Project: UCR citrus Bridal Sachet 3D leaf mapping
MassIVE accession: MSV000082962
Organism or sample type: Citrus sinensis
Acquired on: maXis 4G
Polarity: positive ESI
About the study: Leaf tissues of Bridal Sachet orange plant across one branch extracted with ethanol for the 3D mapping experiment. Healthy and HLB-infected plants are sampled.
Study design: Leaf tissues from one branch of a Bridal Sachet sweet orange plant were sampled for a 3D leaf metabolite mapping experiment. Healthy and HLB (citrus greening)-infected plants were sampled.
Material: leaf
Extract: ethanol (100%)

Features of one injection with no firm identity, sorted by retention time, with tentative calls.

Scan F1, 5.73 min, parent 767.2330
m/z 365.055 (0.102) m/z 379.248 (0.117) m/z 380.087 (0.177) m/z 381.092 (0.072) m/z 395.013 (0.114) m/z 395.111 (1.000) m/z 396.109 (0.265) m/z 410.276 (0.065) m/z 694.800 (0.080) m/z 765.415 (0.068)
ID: Best ion formula, uncertain: C40H40NaO14+.

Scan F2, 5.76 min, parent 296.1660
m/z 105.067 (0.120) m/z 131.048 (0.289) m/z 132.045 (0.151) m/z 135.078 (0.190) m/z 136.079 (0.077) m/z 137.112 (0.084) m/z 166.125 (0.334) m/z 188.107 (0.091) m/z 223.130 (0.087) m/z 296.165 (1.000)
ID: Composition C19H22NO2+; not identified further. A better scan would help confirm this.

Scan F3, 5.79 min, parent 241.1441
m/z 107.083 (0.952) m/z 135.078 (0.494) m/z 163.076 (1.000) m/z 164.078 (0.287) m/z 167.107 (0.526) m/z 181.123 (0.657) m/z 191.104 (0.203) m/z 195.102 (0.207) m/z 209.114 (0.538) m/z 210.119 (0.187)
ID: Best ion formula, uncertain: C13H21O4+. A better scan would help confirm this. Much of the strong signal is not assigned to this ion.

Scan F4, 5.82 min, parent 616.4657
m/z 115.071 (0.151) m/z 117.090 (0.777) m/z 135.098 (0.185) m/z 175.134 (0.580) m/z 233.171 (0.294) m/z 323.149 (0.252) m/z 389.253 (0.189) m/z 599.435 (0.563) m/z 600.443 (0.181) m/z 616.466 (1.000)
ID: Best ion formula, uncertain: C30H66NO11+. A better scan would help confirm this.

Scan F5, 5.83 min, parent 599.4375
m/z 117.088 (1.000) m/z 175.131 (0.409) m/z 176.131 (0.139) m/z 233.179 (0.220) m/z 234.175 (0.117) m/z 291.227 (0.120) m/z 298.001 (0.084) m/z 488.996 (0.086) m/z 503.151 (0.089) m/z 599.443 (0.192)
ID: Composition C30H63O11+; not identified further. A better scan would help confirm this. Much of the strong signal is not assigned to this ion.

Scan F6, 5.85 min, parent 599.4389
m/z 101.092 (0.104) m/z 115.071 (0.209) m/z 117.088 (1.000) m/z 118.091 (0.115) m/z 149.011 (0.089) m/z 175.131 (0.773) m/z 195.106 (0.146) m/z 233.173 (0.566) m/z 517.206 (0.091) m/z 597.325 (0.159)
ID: Fragment formulas: 233.173 C12H25O4+, 175.131 C9H19O3+. Best ion formula, uncertain: C30H63O11+. Much of the strong signal is not assigned to this ion.

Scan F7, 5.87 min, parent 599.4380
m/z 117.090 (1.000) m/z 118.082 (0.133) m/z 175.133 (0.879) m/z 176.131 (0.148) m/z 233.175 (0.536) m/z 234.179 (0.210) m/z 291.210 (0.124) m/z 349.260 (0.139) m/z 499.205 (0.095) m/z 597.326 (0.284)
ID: Fragment formulas: 349.260 C18H37O6+, 233.175 C12H25O4+, 175.133 C9H19O3+, 117.090 C6H13O2+. [M+H]+ of C30H62O11; best candidate, uncertain: PPG (10), CC(O)COC(C)COC(C)COC(C)COC(C)COC(C)COC(C)COC(C)COC(C)COC(C)CO. Likely class: Organooxygen compounds.
Ranked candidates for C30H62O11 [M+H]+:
PPG (10), CC(O)COC(C)COC(C)COC(C)COC(C)COC(C)COC(C)COC(C)COC(C)COC(C)CO, p=52%
CC(O)COC(C)COC(C)COC(C)COC(C)COCC(C)OCC(C)OCC(C)OCC(C)OCC(C)O, p=17%
something else, p=31%

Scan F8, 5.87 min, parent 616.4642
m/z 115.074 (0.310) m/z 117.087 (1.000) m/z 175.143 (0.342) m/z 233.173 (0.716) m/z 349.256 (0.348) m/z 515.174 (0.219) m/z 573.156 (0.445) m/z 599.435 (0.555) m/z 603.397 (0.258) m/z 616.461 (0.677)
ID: Best ion formula, uncertain: C30H66NO11+. A better scan would help confirm this. Much of the strong signal is not assigned to this ion.

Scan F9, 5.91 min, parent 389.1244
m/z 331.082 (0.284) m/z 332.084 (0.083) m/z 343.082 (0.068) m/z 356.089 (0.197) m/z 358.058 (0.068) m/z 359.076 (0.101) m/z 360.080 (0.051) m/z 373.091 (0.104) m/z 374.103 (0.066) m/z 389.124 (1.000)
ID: Assigned ions: 373.091 C19H17O8+, 359.076 C18H15O8+, 343.082 C18H15O7+, 331.082 C17H15O7+. [M+H]+ of C20H20O8; probably Artemetin, COc1ccc(-c2oc3cc(OC)c(OC)c(O)c3c(=O)c2OC)cc1OC or a near isomer. Likely class: Flavonoids.
Ranked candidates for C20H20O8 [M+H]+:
Artemetin, COc1ccc(-c2oc3cc(OC)c(OC)c(O)c3c(=O)c2OC)cc1OC, p=26%
COc1cc(OC)cc(-c2oc3cc(OC)c(O)c(OC)c3c(=O)c2OC)c1, p=4%
5-Hydroxyauranetin, COc1ccc(-c2oc3c(OC)c(OC)c(OC)c(O)c3c(=O)c2OC)cc1, p=3%
Myricetin 3,7,3',4',5'-O-Methylether, COc1cc(O)c2c(=O)c(OC)c(-c3cc(OC)c(OC)c(OC)c3)oc2c1, p=3%
something else, p=64%

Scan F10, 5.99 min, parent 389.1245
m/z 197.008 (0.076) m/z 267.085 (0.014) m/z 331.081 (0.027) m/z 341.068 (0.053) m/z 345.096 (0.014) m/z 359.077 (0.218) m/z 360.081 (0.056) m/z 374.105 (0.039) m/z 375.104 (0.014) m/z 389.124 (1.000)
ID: Main product ions: 359.077 C18H15O8+, 331.081 C17H15O7+, 197.008 C8H5O6+. Ion C20H21O8+, likely [M+H]+ of C20H20O8; structure open. Likely class: Flavonoids.
Ranked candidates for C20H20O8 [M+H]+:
5-Demethylnobiletin, COc1ccc(-c2cc(=O)c3c(O)c(OC)c(OC)c(OC)c3o2)cc1OC, p=10%
UNII-8YB4C23QVN, COc1ccc(-c2cc(=O)c3c(OC)c(OC)c(O)c(OC)c3o2)cc1OC, p=5%
something else, p=85%

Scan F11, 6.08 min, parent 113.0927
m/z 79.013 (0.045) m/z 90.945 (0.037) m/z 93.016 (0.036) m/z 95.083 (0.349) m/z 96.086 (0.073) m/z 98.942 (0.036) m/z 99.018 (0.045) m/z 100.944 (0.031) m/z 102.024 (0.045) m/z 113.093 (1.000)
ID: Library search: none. No confident formula. Mass differences fit H2O to 95.083.

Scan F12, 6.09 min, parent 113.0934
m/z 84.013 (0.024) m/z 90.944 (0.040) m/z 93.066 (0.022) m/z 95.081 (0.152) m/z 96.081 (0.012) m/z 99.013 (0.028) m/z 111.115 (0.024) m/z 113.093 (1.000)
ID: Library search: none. No confident formula. Mass differences fit H2O to 95.081.

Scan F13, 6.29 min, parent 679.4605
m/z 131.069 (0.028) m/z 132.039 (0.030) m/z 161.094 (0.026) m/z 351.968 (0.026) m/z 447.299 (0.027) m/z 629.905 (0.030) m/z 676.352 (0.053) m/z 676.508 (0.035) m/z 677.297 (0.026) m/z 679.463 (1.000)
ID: Best ion formula, uncertain: C33H68NaO12+. Another ion of the same compound would help confirm this.

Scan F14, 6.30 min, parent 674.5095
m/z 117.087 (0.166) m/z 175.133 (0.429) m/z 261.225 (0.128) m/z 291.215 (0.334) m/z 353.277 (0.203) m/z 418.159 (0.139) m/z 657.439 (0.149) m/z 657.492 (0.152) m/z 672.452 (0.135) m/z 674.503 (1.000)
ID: Best ion formula, uncertain: C33H72NO12+. Another ion of the same compound would help confirm this.

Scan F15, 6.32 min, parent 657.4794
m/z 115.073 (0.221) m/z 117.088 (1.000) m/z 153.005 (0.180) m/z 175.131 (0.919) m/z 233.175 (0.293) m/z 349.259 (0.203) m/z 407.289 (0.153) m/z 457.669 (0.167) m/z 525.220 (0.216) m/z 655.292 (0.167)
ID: Composition C33H69O12+; not identified further. A better scan would help confirm this. Much of the strong signal is not assigned to this ion.

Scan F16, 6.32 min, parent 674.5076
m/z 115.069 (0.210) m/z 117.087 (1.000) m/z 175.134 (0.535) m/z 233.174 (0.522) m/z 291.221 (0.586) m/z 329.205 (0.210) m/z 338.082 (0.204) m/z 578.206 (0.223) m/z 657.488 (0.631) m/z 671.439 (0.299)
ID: Composition C33H72NO12+; not identified further. Another ion of the same compound would help confirm this.

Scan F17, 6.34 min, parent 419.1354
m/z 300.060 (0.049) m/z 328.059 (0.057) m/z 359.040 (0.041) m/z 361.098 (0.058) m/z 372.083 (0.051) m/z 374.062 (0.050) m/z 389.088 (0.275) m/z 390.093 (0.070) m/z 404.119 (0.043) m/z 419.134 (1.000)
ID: Ion C21H23O9+, likely [M+H]+ of C21H22O9; structure open. Likely class: Flavonoids.

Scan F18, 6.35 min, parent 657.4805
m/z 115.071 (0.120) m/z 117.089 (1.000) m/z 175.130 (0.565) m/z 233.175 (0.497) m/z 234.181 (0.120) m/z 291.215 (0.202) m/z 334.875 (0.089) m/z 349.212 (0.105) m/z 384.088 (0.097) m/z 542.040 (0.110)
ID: Fragment formulas: 349.212 C24H29O2+, 291.215 C15H31O5+, 233.175 C12H25O4+. Best ion formula, uncertain: C33H69O12+. Much of the strong signal is not assigned to this ion.

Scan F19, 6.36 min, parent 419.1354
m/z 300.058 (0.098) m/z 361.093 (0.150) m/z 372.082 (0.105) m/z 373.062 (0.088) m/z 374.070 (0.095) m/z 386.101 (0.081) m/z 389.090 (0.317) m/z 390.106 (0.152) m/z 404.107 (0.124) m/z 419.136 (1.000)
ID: Composition C21H23O9+; not identified further. A better scan would help confirm this.

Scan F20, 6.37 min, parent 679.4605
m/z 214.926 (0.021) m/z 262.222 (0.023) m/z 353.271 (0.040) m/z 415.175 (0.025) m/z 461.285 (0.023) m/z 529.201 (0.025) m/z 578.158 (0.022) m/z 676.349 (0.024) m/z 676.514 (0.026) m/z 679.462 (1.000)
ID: Best ion formula, uncertain: C33H68NaO12+. Another ion of the same compound would help confirm this.

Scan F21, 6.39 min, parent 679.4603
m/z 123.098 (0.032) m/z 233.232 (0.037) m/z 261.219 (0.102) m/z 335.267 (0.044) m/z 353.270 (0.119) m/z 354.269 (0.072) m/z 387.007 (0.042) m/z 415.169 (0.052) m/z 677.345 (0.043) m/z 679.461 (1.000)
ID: Best ion formula, uncertain: C33H68NaO12+. Another ion of the same compound would help confirm this.

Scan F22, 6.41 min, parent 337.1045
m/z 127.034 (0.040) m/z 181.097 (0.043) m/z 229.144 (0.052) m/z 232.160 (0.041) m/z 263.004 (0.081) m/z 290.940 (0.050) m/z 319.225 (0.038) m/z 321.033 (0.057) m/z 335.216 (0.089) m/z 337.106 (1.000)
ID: Best ion formula, uncertain: C18H18NaO5+. Another ion of the same compound would help confirm this.

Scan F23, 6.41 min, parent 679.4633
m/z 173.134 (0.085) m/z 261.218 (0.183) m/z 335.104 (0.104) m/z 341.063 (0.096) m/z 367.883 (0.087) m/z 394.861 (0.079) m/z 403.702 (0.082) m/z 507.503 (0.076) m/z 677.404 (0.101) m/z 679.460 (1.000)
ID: Best ion formula, uncertain: C33H68NaO12+. Another ion of the same compound would help confirm this.

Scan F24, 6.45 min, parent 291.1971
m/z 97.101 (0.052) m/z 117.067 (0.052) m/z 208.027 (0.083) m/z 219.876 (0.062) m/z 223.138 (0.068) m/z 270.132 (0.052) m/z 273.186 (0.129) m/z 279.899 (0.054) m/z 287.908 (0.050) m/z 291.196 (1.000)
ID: Composition C18H27O3+; not identified further. A better scan would help confirm this.

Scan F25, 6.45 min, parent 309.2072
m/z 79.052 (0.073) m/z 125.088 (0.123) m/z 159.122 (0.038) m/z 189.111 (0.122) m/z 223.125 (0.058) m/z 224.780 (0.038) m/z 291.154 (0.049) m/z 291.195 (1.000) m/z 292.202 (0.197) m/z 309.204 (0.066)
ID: Fragments: 291.195 C18H27O3+, 189.111 C9H17O4+. Best ion formula, uncertain: C18H29O4+.

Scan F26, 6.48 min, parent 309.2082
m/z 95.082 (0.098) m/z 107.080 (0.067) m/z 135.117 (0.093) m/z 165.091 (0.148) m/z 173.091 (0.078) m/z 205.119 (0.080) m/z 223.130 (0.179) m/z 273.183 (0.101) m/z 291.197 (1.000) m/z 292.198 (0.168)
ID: Ion C18H29O4+, likely [M+H]+ of C18H28O4; structure open. A better scan would help confirm this.

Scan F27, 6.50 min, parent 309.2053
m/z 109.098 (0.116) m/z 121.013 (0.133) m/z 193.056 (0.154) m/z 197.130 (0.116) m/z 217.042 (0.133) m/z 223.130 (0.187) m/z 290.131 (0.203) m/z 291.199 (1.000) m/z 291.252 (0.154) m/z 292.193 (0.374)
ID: Composition C18H29O4+; not identified further. A better scan would help confirm this. Much of the strong signal is not assigned to this ion.

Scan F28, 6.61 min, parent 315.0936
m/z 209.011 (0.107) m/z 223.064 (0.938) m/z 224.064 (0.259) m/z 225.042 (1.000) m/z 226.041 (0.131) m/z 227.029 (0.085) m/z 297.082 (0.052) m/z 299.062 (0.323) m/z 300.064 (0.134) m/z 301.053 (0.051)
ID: Reads as siloxane background ion.

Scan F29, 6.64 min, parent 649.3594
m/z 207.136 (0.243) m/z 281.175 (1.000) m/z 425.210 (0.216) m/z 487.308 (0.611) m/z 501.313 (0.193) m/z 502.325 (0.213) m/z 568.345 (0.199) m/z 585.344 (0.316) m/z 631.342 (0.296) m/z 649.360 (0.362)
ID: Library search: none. No confident formula. Mass differences fit CH2O2 + H2O to 585.344, C6H10O5 to 487.308.

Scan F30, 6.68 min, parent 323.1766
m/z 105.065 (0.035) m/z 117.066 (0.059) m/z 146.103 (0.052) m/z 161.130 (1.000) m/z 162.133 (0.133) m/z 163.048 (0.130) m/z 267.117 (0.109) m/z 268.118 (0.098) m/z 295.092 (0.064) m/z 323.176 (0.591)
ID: Composition C20H23N2O2+; not identified further. A better scan would help confirm this.
